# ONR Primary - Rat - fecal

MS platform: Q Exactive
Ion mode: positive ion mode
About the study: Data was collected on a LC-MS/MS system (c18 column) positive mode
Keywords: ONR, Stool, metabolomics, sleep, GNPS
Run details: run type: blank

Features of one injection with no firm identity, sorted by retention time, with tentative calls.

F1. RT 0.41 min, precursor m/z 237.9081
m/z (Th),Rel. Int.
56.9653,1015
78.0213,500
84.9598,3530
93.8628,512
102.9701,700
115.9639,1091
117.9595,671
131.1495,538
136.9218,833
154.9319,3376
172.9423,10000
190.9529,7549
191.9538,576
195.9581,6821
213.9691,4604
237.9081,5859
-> Reads as inorganic or metal-containing ion.

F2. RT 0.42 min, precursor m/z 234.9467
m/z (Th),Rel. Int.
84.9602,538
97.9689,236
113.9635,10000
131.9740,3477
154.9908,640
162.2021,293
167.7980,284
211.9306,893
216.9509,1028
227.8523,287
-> Reads as inorganic or metal-containing ion.

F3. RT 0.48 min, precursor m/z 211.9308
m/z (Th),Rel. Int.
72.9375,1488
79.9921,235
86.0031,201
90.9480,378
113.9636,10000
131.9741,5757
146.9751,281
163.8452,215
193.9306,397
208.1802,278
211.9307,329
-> Reads as inorganic or metal-containing ion.

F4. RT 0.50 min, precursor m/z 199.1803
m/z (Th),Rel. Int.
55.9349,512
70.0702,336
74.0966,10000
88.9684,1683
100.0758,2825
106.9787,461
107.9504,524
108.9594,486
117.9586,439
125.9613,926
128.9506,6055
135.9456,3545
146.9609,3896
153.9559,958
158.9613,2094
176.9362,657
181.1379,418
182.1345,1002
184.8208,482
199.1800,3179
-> Composition C11H23N2O+; not identified further. This scan alone may not settle the call. Much of the strong signal is not assigned to this ion.

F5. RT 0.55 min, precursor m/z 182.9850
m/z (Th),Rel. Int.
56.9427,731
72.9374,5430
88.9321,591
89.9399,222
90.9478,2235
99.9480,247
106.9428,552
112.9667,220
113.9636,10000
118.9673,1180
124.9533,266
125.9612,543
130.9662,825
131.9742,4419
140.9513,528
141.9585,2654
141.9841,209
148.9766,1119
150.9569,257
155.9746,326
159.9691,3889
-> Reads as inorganic or metal-containing ion.

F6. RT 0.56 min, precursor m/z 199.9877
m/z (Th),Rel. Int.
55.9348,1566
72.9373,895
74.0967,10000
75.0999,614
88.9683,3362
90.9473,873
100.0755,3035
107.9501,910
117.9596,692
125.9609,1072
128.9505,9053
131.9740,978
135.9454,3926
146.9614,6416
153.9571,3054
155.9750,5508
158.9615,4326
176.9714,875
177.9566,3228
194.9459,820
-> Reads as inorganic or metal-containing ion.

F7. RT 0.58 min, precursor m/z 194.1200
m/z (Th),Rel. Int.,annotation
58.0656,1655,C3H8N+
89.0598,782,
107.0492,349,C7H7O+ loss of C4H9NO
111.9683,670,
113.9636,804,
129.9790,170,
131.9740,357,
135.0439,5366,C8H7O2+ loss of C3H9N
136.0474,342,
170.9727,164,
194.1174,10000,C11H16NO2+ precursor
-> Ion C11H16NO2+, likely [M+H]+ of C11H15NO2; structure open.
Candidates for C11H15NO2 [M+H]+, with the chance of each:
Butyl 4-aminobenzoate, CCCCOC(=O)c1ccc(N)cc1, p=20%
pentyl pyridine-4-carboxylate, CCCCCOC(=O)c1ccncc1, p=4%
not listed, p=76%

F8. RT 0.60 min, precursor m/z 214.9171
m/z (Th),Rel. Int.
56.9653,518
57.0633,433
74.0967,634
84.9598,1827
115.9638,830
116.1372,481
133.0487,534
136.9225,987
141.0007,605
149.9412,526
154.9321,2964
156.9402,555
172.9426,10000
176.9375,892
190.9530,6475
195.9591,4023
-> Reads as inorganic or metal-containing ion.

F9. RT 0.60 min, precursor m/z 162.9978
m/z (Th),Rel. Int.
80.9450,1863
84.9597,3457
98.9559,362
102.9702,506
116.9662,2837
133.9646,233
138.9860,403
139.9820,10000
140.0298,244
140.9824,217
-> Reads as inorganic or metal-containing ion.

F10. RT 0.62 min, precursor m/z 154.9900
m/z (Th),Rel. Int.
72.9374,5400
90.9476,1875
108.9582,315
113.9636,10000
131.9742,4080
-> Reads as inorganic or metal-containing ion.

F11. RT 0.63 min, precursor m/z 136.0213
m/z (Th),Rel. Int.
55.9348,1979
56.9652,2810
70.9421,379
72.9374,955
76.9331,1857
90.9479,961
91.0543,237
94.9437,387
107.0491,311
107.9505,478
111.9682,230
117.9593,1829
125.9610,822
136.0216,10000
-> Reads as inorganic or metal-containing ion.

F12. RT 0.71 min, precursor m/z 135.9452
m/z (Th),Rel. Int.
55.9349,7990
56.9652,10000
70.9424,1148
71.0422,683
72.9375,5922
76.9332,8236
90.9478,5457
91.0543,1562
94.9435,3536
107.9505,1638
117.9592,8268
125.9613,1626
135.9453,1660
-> Reads as inorganic or metal-containing ion.

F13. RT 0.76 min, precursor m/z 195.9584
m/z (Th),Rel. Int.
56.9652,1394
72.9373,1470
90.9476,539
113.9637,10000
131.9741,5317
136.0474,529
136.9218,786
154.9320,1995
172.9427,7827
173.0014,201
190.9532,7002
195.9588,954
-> Reads as inorganic or metal-containing ion.

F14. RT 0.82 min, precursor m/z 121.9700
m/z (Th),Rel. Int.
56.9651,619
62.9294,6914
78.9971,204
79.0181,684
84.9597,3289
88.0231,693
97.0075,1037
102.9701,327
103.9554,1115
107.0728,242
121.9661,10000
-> Reads as inorganic or metal-containing ion.

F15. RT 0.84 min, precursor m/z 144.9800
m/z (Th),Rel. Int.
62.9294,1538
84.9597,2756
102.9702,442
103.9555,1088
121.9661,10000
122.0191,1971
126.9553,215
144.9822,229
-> Reads as inorganic or metal-containing ion.

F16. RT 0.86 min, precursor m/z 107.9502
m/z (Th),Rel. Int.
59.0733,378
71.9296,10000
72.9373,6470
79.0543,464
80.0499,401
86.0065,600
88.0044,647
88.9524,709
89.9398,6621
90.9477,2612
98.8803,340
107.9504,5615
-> Reads as inorganic or metal-containing ion.

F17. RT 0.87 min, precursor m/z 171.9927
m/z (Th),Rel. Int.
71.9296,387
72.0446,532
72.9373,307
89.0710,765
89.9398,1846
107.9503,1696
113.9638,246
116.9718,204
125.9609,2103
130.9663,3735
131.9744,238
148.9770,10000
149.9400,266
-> Reads as inorganic or metal-containing ion.

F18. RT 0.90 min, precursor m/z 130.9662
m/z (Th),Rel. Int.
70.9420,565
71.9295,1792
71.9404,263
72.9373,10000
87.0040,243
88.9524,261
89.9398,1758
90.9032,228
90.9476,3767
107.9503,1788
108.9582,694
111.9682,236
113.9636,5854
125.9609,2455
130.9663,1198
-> Reads as inorganic or metal-containing ion.

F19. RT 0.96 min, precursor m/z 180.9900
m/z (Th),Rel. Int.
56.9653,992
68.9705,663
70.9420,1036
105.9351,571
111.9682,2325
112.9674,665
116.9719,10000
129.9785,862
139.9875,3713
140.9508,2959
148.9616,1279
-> Reads as inorganic or metal-containing ion.

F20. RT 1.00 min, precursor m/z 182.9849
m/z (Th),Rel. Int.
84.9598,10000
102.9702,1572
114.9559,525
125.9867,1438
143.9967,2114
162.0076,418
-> Reads as inorganic or metal-containing ion. This scan alone may not settle the call.

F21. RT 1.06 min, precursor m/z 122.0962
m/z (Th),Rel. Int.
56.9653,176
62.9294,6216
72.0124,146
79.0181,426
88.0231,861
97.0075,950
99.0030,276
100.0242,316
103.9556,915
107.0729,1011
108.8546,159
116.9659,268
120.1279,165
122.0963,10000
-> Tentative composition C8H12N+.

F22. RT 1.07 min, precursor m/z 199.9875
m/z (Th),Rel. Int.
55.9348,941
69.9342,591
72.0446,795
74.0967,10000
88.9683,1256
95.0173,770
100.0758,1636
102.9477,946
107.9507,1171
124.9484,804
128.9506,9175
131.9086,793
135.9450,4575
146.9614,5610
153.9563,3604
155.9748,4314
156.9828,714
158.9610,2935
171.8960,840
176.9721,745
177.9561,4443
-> Reads as inorganic or metal-containing ion.
